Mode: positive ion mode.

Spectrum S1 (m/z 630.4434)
strong (>30%): 186.1227 [C8H16N3O2+] 215.1442 [C15H19O+] 244.1655 [C11H22N3O3+] 273.1868 117.0877 157.1019 [C12H13+] 447.2940
medium (5-30%): 389.2523 175.1299 505.3344 [C33H45O4+] 302.2082 81.0263 233.1735 [C12H25O4+] 99.0762 621.4193 331.2132 563.3749 206.1403 101.0916 302.7100 291.2156 [C15H31O5+] 448.2981 506.3377 561.3611 313.1983 [C17H29O5+] 371.2419 [C20H35O6+] 503.3165 235.1594
What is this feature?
Tentative composition C36H60N3O6+. The call may need more than this one scan. Confidence 0.59. Retention 332 s.

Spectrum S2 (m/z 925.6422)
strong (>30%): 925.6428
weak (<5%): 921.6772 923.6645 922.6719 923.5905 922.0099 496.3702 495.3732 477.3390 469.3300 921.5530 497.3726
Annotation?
Tentative composition C46H94NaO16+. This ion alone may not settle the call. Retention 333 s.

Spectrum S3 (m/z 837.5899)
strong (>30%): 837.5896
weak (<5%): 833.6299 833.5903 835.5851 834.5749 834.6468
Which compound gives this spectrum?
Tentative composition C42H86NaO14+. This ion alone may not settle the call. Retention 334 s.

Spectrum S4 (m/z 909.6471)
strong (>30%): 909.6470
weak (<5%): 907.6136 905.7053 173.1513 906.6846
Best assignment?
Tentative composition C46H94NaO15+. This ion alone may not settle the call. Retention 334 s.

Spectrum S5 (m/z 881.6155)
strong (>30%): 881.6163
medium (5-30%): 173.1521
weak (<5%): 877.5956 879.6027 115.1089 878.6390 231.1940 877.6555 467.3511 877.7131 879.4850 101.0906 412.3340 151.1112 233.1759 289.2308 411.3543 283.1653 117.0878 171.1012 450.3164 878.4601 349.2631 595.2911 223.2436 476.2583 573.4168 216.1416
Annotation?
Tentative composition C44H90NaO15+. This ion alone may not settle the call. Retention 335 s.

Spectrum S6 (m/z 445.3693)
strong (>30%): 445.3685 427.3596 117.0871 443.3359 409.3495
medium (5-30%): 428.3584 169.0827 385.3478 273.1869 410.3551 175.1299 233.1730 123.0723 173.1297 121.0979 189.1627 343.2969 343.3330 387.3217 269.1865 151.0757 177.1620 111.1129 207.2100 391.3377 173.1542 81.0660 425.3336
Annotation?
Composition C29H49O3+; not identified further. This scan alone may not settle the call. Retention 336 s.

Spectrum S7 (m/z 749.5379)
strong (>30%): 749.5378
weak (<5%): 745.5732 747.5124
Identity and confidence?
Tentative composition C38H78NaO12+. This ion alone may not settle the call. Retention 336 s.

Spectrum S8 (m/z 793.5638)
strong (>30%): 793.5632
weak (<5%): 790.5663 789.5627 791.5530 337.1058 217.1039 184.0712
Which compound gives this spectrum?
Tentative composition C44H83NaO8P+. This ion alone may not settle the call. Retention 336 s.

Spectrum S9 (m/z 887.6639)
strong (>30%): 173.1519 [C10H21O2+] 115.1081 231.1927 [C13H27O3+]
medium (5-30%): 117.0875 175.1313 [C9H19O3+] 289.2359 [C16H33O4+] 233.1758 [C12H25O4+] 885.6288 232.1994 885.5852 101.0924 174.1562 883.5716 116.1092 249.2103 884.5759 485.3653 [C31H49O4+]
weak (<5%): 159.1390 347.2719 [C26H35+] 405.3217 157.1178 291.2159 234.1754 189.1501 429.3326 463.3589 524.3825 173.1125
What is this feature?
Tentative composition C46H95O15+. Class: Organooxygen compounds. This scan alone may not settle the call. Confidence 0.71. Retention 336 s.
Possible structures for C46H94O15 [M+H]+ (probability): CCCCOCC(C)OCC(C)OCC(C)OCC(C)OCC(C)OCC(C)OCC(C)OCC(C)OCC(C)OCC(C)OCC(C)OCC(C)OCC(C)OCC(C)O 0.20; CCCCOC(C)COC(C)COC(C)COC(C)COC(C)COC(C)COC(C)COC(C)COC(C)COC(C)COC(C)COC(C)COC(C)COC(C)CO 0.17; none of these 0.63

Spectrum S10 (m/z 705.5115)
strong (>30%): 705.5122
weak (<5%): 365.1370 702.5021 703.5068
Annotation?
Tentative composition C36H74NaO11+. This ion alone may not settle the call. Retention 336 s.

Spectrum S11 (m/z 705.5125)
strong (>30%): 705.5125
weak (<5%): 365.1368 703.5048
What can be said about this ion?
Tentative composition C36H74NaO11+. This ion alone may not settle the call. Retention 337 s.

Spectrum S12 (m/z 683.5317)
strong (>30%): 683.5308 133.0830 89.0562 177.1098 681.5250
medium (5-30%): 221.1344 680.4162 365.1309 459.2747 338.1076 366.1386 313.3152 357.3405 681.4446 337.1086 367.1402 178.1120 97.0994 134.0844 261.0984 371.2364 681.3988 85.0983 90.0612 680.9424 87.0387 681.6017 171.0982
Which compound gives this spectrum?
Tentative composition C36H75O11+. Retention 337 s.

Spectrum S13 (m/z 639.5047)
strong (>30%): 639.5025 [C34H71O10+ precursor] 133.0838 89.0547 177.1113 313.3105 [C20H41O2+] 415.2534 [C18H39O10+] 637.4546
medium (5-30%): 141.1615 [C10H21+] 636.4463 637.4066 225.2599 99.1114 357.3370 [C22H45O3+] 134.0871 371.2244 [C16H35O9+] 155.1781 [C11H23+] 221.1412 221.1666 127.1452 595.4722 [C32H67O9+] 314.3119 117.0837 169.1902 365.1369 265.1581 [C19H21O+] 142.1616 85.0960 175.0945 [C8H15O4+]
Annotation?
C34H71O10+; most likely C34H70O10 as [M+H]+. No structure assigned. Class: Organooxygen compounds. Confidence 0.89. Retention 338 s.
Possible structures for C34H70O10 [M+H]+ (probability): CCCCCCCCCCCCCCCCOCCOCCOCCOCCOCCOCCOCCOCCOCCO 0.45; none of these 0.55

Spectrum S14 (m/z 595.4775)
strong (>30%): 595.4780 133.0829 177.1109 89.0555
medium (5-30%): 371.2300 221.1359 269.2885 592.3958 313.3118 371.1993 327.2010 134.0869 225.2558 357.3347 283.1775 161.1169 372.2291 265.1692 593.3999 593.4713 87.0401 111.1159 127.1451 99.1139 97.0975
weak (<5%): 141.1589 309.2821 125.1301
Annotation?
Tentative composition C32H67O9+. This scan alone may not settle the call. Retention 339 s.

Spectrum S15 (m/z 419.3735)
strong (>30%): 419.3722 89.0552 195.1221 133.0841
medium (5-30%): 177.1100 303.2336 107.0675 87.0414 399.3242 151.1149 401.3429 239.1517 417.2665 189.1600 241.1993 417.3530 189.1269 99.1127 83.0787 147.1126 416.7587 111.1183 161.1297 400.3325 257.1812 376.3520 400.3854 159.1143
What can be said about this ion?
Tentative composition C24H51O5+. Retention 342 s.

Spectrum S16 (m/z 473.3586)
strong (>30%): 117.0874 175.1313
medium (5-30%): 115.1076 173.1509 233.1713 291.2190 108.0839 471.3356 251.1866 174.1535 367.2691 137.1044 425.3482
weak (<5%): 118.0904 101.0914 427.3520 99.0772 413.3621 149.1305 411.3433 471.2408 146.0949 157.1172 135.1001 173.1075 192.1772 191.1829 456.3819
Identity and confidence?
Composition C30H49O4+; not identified further. This scan alone may not settle the call. Much of the strong signal is not assigned to this ion. Retention 343 s.

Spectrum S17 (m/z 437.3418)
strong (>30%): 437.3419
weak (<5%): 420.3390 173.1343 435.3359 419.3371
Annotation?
Tentative composition C30H45O2+. This scan alone may not settle the call. Retention 344 s.

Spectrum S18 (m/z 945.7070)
strong (>30%): 173.1523 [C10H21O2+] 115.1083 231.1920 [C13H27O3+]
medium (5-30%): 117.0869 289.2372 [C16H33O4+] 945.6940 [C49H101O16+ precursor] 175.1319 [C9H19O3+] 101.0919 174.1528 159.1408 233.1737 [C12H25O4+]
weak (<5%): 291.2177 [C15H31O5+] 429.0891 942.6518 232.1966 943.6501 249.2112 425.3062 115.0737 349.2640 116.1121 941.6535 347.2784 459.3273 250.2077 290.2322 859.5338 348.2814
Annotation?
Tentative composition C49H101O16+. Class: Organooxygen compounds. Confidence 0.53. Retention 344 s.
Possible structures for C49H100O16 [M+H]+ (probability): CCCCOC(C)COC(C)COC(C)COC(C)COC(C)COC(C)COC(C)COC(C)COC(C)COC(C)COC(C)COC(C)COC(C)COC(C)COC(C)CO 0.11; CCCCOCC(C)OCC(C)OCC(C)OCC(C)OCC(C)OCC(C)OCC(C)OCC(C)OCC(C)OCC(C)OCC(C)OCC(C)OCC(C)OCC(C)OCC(C)O (in silico) 0.07; CC(C)COC(C)COC(C)COC(C)COC(C)COC(C)COC(C)COC(C)COC(C)COC(C)COC(C)COC(C)COC(C)COC(C)COC(C)COC(C)CO 0.06; none of these 0.76

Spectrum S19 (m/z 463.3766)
strong (>30%): 427.3583 [C29H47O2+] 381.3526 [C28H45+] 409.3447 [C29H45O+] 445.3703 [C29H49O3+] 428.3616 399.3642 [C28H47O+]
medium (5-30%): 463.3787 383.3100 [C23H43O4+] 199.1476 [C15H19+] 315.2336 400.3598 429.3630 461.3766 446.3736 241.1944 [C18H25+] 273.1815 147.1151 [C11H15+] 193.1144 177.1252 [C12H17O+] 151.1422 227.1799 [C17H23+] 410.3598 287.2003 175.1429 382.3600 329.2448 133.0826 247.2396 [C18H31+]
What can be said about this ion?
Tentative composition C29H51O4+. This scan alone may not settle the call. Confidence 0.90. Retention 346 s.

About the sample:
Source: Homo sapiens
Acquired on: maXis
Material: skin
Clinical group: healthy
Study: DrugMetabolism
Keywords: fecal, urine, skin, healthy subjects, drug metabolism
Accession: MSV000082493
